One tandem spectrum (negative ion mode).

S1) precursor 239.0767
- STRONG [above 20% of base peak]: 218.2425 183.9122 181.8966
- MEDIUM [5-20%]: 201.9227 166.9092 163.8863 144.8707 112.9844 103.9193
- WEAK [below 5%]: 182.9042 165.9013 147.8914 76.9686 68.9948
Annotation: Ion formula probably C8H15O8-. This spectrum alone may not be enough to confirm it. Some main peaks are unassigned, so the spectrum may be mixed. The spectrum may be mixed. It comes off at 1.9 min. CE 40.

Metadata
Source: Edwardsiella tarda
Acquired on: Agilent 6470A
Preparation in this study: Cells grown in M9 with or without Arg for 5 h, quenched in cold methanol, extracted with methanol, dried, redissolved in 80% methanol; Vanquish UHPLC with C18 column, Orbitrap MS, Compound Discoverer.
Run details: time: 5 h; treatment: exogenous L-arginine; medium: M9 minimal medium; material: Bacterial cells; strain: ATCC 15947
Title: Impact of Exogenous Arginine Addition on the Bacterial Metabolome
